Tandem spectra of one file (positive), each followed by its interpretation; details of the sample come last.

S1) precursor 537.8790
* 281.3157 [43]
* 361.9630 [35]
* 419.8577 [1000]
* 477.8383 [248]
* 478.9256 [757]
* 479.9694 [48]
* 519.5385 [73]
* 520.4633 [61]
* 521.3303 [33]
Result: Likely inorganic or metal-containing ion. This scan alone may not settle the call. Retention 29.6 min.

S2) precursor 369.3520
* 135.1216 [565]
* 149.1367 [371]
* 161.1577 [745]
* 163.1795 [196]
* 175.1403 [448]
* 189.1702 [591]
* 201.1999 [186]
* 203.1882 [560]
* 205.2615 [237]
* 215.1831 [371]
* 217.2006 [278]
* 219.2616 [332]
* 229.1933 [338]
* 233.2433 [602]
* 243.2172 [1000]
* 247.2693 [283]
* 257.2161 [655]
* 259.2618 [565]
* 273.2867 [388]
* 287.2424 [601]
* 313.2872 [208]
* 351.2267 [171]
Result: Ion formula C27H45+; adduct and structure open. This scan alone may not settle the call. Much of the strong signal is not assigned to this ion. Retention 29.6 min.

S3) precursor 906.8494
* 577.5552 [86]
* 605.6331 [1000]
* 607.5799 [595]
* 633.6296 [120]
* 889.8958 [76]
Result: Best ion formula, uncertain: C57H112NO6+. Retention 29.7 min.

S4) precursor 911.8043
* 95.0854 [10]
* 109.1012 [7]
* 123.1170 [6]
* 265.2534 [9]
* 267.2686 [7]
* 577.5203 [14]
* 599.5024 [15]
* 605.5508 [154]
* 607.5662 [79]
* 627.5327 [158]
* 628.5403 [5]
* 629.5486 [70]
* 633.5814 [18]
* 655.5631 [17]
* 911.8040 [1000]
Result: Assigned ions: 655.5631 C41H76NaO4+, 627.5327 C39H72NaO4+, 599.5024 C37H68NaO4+, 577.5203 C37H69O4+, 265.2534 C18H33O+, 95.0854 C7H11+. Ion C57H108NaO6+, likely [M+Na]+ of C57H108O6; structure open. Likely class: Glycerolipids. Retention 29.7 min.

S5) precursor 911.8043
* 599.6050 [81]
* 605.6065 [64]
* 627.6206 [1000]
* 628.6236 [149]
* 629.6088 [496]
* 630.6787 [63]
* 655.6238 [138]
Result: Ion formula C57H108NaO6+; adduct and structure open. This scan alone may not settle the call. Retention 29.7 min.

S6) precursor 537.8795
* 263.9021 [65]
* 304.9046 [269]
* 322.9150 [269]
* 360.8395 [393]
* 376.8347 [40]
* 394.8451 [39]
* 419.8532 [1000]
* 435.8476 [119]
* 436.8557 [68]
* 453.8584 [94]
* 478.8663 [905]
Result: Likely inorganic or metal-containing ion. Retention 29.7 min.

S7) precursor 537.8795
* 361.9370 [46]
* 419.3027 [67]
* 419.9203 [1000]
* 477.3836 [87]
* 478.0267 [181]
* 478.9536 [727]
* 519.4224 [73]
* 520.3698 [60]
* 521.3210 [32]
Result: Likely inorganic or metal-containing ion. Retention 29.7 min.

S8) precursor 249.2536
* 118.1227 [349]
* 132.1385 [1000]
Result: Small ions: 132.1385 C7H18NO+, 118.1227 C6H16NO+. Retention 29.8 min.

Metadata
Instrument: LTQ Velos ETD
Run type: pooled QC
Method: LC-MS/MS lipidomics positive mode
Study: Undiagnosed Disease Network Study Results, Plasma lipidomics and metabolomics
